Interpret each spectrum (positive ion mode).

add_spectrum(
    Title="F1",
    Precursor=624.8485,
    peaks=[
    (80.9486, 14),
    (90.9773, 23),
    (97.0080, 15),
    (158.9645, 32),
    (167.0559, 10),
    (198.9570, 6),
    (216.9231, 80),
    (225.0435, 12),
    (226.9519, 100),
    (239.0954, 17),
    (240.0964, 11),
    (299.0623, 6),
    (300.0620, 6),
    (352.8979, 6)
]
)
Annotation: Likely inorganic or metal-containing ion. (p = 0.80). It comes off at 921 s. CE 27.5.

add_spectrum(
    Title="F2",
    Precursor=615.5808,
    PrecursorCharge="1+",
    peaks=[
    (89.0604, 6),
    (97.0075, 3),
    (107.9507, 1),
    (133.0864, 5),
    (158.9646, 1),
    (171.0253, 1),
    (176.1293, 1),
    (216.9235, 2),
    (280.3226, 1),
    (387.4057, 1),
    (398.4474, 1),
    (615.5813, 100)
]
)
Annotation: Ion formula C38H76N2NaO2+; adduct and structure open. This ion alone may not settle the call. It comes off at 922 s. CE 27.5.

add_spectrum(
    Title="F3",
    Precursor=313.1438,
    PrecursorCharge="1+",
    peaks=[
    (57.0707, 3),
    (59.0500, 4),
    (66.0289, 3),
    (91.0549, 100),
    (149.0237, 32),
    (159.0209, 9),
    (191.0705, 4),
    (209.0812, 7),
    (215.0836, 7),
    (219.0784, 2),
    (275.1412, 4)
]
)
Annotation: [M+H]+ of C19H20O4; probably Benzyl butyl phthalate, CCCCOC(=O)c1ccccc1C(=O)OCc1ccccc1 or a near isomer. Likely class: Benzene and substituted derivatives. (p = 0.83). It comes off at 923 s. CE 27.5.
Fragment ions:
  209.0812: C11H13O4+
  191.0705: C11H11O3+
  149.0237: C8H5O3+
  91.0549: C7H7+
  59.0500: C3H7O+
Chance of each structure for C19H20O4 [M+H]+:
  Benzyl butyl phthalate, CCCCOC(=O)c1ccccc1C(=O)OCc1ccccc1, p=0.83
  other, p=0.17

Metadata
Sample origin: Homo sapiens
Acquired on: Thermo Q Exactive Orbitrap
Study design: Time-resolved lipidomics of human TERT-hWA adipocyte spheroids during adipogenic differentiation, sampled at days 0, 6, 12 and 19. Lipids were separated into ACN (polar) and hexane (neutral) phases and analysed by LC-MS/MS.
Run details: strain: TERT-hWA; material: Adipocyte spheroids; time: day 6; treatment: adipogenic differentiation cocktail; method: hexane phase; reversed phase C18; positive mode; extract: hexane phase
Dataset: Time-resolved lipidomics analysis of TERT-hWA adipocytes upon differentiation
